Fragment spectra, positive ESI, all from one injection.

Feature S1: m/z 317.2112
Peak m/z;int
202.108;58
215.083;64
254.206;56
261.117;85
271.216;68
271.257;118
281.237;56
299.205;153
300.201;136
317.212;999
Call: Ion formula probably C20H29O3+. tR 19.8 min.

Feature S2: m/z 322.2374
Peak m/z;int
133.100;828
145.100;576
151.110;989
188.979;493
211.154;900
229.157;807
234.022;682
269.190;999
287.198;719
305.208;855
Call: Ion formula probably C19H32NO3+. tR 19.8 min.

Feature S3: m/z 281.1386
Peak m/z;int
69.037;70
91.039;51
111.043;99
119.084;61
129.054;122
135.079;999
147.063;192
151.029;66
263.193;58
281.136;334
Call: Composition C15H21O5+; not identified further. This scan alone may not settle the call. Much of the strong signal is not assigned to this ion. tR 19.9 min.

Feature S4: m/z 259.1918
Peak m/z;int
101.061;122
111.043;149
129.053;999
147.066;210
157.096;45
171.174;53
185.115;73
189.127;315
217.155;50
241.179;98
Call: [M+H]+ of C14H26O4; a weak lead is Mono(2-ethylhexyl) adipate, CCCCC(CC)COC(=O)CCCCC(=O)O or something close to it. This scan alone may not settle the call. tR 20.2 min.
Candidates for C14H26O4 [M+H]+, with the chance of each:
0.29 Mono(2-ethylhexyl) adipate, CCCCC(CC)COC(=O)CCCCC(=O)O
0.03 Diisobutyl adipate, CC(C)COC(=O)CCCCC(=O)OCC(C)C
0.68 not listed
Peak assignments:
241.179 C14H25O3+ loss of H2O
189.127 C13H17O+ loss of CH10O3
171.174 C11H23O+ loss of C3H4O3
147.066 C6H11O4+
129.053 C6H9O3+
111.043 C6H7O2+
101.061 C5H9O2+

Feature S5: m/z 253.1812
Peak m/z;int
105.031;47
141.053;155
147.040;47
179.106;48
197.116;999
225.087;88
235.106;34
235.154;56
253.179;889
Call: Formula candidates: C15H25O3+ (score 0.30, explains 33%). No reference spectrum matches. tR 19.9 min.

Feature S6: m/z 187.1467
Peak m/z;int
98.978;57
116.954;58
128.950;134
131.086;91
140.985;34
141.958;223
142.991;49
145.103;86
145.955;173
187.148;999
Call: Ion formula probably C14H19+. Another ion of the same compound would help confirm this. tR 19.8 min.

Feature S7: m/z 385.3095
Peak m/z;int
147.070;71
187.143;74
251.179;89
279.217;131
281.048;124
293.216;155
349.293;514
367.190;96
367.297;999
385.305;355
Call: Ion formula probably C26H41O2+. tR 19.8 min.
Peak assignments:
367.297 C26H39O+ loss of H2O

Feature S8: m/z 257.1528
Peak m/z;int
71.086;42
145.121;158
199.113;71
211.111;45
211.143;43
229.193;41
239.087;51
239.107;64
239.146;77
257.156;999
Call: Ion formula probably C17H21O2+. tR 19.6 min.

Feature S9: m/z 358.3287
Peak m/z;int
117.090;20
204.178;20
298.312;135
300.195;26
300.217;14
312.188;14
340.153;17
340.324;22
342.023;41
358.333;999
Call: Ion formula probably C21H44NO3+. This scan alone may not settle the call. tR 19.9 min.
Peak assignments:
358.333 C21H44NO3+ (precursor)
340.324 C21H42NO2+ loss of H2O
298.312 C19H40NO+ loss of C2H4O2
117.090 C6H13O2+

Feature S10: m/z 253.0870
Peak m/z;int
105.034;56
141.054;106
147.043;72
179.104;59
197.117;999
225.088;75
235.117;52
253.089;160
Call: No confident formula. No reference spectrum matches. tR 19.9 min.

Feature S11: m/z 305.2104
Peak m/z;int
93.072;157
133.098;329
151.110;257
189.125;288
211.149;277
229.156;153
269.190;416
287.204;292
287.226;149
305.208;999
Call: Composition C19H29O3+; not identified further. tR 19.8 min.

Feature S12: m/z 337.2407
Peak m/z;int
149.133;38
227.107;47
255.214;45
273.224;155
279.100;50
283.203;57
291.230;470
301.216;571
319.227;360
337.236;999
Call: C20H33O4+; most likely C20H32O4 as [M+H]+. No structure assigned. This scan alone may not settle the call. tR 20.2 min.
Peak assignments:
337.236 C20H33O4+ (precursor)
319.227 C20H31O3+ loss of H2O
301.216 C20H29O2+ loss of 2 H2O
291.230 C19H31O2+ loss of CH2O2
273.224 C19H29O+ loss of CH2O2 + H2O
149.133 C11H17+

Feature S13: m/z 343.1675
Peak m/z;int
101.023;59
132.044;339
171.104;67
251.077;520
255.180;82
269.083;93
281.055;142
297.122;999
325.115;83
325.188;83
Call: C19H23N2O4+; most likely C19H22N2O4 as [M+H]+. No structure assigned. This scan alone may not settle the call. tR 19.7 min.
Candidates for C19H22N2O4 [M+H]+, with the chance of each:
0.27 CCOC(=O)c1cc(Cc2ccc(N)c(C(=O)OCC)c2)ccc1N
0.04 CCOC(=O)Nc1ccc(Cc2ccc(NC(=O)OCC)cc2)cc1
0.69 not listed
Peak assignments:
297.122 C17H17N2O3+ loss of C2H6O
269.083 C16H13O4+ loss of C3H10N2
132.044 C8H6NO+
101.023 C4H5O3+

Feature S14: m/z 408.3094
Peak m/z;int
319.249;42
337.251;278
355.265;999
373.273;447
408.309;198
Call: Likely 7alpha-hydroxy-3-oxo-5beta-cholan-24-oate, CC(CCC(=O)O)C1CCC2C3C(O)CC4CC(=O)CCC4(C)C3CCC12C or a close isomer (C24H38O4, [M+NH4]+). Likely class: Steroids and steroid derivatives. tR 19.8 min.
Candidates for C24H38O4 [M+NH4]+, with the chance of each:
0.28 12alpha-hydroxy-3-oxo-5beta-cholan-24-oate, CC(CCC(=O)O)C1CCC2C3CCC4CC(=O)CCC4(C)C3CC(O)C12C
0.21 7alpha-hydroxy-3-oxo-5beta-cholan-24-oate, CC(CCC(=O)O)C1CCC2C3C(O)CC4CC(=O)CCC4(C)C3CCC12C
0.03 CC(CCC(=O)O)C1CCC2C3CC(=O)C4CC(O)CCC4(C)C3CCC12C
0.48 not listed
Peak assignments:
408.309 C24H42NO4+ (precursor)
373.273 C24H37O3+ loss of H2O + NH3
355.265 C24H35O2+ loss of 2 H2O + NH3
337.251 C24H33O+ loss of H9NO3

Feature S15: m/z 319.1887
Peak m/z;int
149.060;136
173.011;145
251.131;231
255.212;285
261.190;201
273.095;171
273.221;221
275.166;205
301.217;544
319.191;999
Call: No confident formula. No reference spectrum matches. tR 19.7 min.

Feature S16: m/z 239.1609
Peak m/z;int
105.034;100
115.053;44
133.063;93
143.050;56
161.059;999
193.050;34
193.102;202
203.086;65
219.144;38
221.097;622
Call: Composition C12H24NaO3+; not identified further. Another ion of the same compound would help confirm this. tR 20.2 min.

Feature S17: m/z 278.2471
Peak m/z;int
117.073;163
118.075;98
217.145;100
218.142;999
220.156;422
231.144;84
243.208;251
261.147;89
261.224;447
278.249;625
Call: Ion formula probably C18H32NO+. This scan alone may not settle the call. tR 19.7 min.

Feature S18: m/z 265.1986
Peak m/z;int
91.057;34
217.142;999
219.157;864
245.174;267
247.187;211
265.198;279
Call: Losses from the precursor: H2O to 247.187, C2H6O to 219.157. Formula candidates: C13H29O5+ (score 0.67, explains 58%). The first would be C13H28O5 as [M+H]+. If C13H29O5+: assigned ions: 219.157 C11H23O4+, 217.142 C11H21O4+. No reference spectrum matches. tR 19.9 min.

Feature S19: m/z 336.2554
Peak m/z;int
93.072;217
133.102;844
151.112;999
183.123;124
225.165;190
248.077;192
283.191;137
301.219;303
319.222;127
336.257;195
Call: Ion formula probably C20H34NO3+. tR 20.1 min.
Peak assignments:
336.257 C20H34NO3+ (precursor)
301.219 C20H29O2+ loss of H2O + NH3
225.165 C17H21+
151.112 C10H15O+
133.102 C10H13+

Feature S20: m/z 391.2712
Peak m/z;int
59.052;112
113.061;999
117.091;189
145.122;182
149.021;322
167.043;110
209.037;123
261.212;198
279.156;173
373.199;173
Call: Formula candidates: C21H35N4O3+ (score 0.25, explains 71%). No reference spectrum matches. tR 19.9 min.

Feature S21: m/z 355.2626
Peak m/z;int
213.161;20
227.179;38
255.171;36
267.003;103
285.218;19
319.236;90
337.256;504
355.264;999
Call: C24H35O2+; most likely C24H34O2 as [M+H]+. No structure assigned. tR 19.8 min.
Peak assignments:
355.264 C24H35O2+ (precursor)
337.256 C24H33O+ loss of H2O
227.179 C17H23+

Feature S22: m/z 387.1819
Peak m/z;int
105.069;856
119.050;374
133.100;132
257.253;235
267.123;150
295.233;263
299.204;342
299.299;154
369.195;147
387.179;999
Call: Ion formula probably C22H27O6+. tR 19.9 min.
Candidates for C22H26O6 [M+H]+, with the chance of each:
0.43 Cc1ccc(C2OC3COC(c4ccc(C)cc4)OC3C(C(O)CO)O2)cc1
0.57 not listed
Peak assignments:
387.179 C22H27O6+ (precursor)
299.204 C20H27O2+ loss of C2O4
267.123 C14H19O5+
119.050 C8H7O+
105.069 C8H9+

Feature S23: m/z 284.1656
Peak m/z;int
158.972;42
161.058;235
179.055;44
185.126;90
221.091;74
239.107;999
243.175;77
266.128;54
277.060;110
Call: Composition C18H22NO2+; not identified further. This scan alone may not settle the call. tR 20.0 min.
Peak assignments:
239.107 C16H15O2+ loss of C2H7N

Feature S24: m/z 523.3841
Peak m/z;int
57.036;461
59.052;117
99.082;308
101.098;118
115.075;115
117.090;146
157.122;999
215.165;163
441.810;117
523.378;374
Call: Ion formula probably C27H55O9+. Another ion of the same compound would help confirm this. tR 20.2 min.
Peak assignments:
215.165 C12H23O3+
157.122 C9H17O2+
117.090 C6H13O2+
115.075 C6H11O2+
99.082 C6H11O+

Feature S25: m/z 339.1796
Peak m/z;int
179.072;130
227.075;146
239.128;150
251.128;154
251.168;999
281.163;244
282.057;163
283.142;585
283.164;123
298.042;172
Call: Formula candidates: C19H23N4O2+ (score 0.09, explains 70%). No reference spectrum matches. tR 19.7 min.

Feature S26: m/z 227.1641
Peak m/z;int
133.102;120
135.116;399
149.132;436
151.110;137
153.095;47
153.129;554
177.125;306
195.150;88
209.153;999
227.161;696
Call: Losses from the precursor: H2O to 209.153. Formula candidates: C13H23O3+ (score 0.94, explains 53%). If C13H23O3+: peaks explained: 209.153 C13H21O2+, 153.129 C10H17O+, 149.132 C11H17+, 135.116 C10H15+, 133.102 C10H13+. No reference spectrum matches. tR 19.7 min.

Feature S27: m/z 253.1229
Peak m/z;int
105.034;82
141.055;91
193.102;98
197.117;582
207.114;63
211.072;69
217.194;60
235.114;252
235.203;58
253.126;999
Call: Losses from the precursor: H2O to 235.114, C2H4O2 to 193.102. No confident formula. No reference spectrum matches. tR 19.8 min.

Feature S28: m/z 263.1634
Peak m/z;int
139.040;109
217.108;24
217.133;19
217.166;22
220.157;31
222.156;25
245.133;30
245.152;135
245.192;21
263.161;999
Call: Losses from the precursor: H2O to 245.152. Formula candidates: C16H23O3+ (score 0.91, explains 31%). If C16H23O3+: peaks explained: 245.152 C16H21O2+, 139.040 C7H7O3+. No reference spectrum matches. tR 19.7 min.

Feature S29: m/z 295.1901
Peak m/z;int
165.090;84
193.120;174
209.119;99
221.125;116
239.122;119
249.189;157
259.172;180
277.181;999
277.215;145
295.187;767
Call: Losses from the precursor: H2O to 277.181. Formula candidates: C17H27O4+ (score 0.88, explains 45%). The first would be C17H26O4 as [M+H]+. If C17H27O4+: assigned ions: 277.181 C17H25O3+, 259.172 C17H23O2+, 209.119 C12H17O3+, 165.090 C10H13O2+. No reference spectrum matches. tR 20.1 min.

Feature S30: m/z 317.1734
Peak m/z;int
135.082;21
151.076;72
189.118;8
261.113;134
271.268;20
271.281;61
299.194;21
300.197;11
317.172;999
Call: Ion formula probably C17H26NaO4+. Another ion of the same compound would help confirm this. tR 19.9 min.

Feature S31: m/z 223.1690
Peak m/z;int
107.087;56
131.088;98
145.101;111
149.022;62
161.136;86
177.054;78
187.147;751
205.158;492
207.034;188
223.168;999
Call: C14H23O2+; most likely C14H22O2 as [M+H]+. No structure assigned. tR 19.8 min.
Peak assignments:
223.168 C14H23O2+ (precursor)
205.158 C14H21O+ loss of H2O
187.147 C14H19+ loss of 2 H2O
145.101 C11H13+ loss of C3H10O2
107.087 C8H11+

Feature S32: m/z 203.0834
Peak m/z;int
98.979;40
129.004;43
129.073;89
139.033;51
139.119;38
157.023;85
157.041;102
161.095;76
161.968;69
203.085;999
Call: Losses from the precursor: C2H6O to 157.041. No confident formula. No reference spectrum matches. tR 20.1 min.

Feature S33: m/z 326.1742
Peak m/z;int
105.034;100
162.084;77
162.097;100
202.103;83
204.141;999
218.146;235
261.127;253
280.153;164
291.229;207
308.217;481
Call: Ion formula probably C20H24NO3+. This scan alone may not settle the call. Much of the strong signal is not assigned to this ion. tR 19.8 min.

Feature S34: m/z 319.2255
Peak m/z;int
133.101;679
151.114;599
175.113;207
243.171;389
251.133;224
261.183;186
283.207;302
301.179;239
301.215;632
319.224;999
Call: Ion formula probably C20H31O3+. tR 19.9 min.
Peak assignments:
319.224 C20H31O3+ (precursor)
301.215 C20H29O2+ loss of H2O
283.207 C20H27O+ loss of 2 H2O
261.183 C17H25O2+ loss of C3H6O
175.113 C12H15O+
133.101 C10H13+

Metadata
Organism or sample type: Aspergillus sydowii
Instrument: TripleTOF 5600
Preparation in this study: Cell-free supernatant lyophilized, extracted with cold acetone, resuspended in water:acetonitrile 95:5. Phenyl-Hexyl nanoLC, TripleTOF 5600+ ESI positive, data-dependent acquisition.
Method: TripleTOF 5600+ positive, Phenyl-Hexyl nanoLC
Treatment: 1 M NaCl (optimal)
Strain: EXF-12860
Material: culture supernatant
Time: 4 days
Project: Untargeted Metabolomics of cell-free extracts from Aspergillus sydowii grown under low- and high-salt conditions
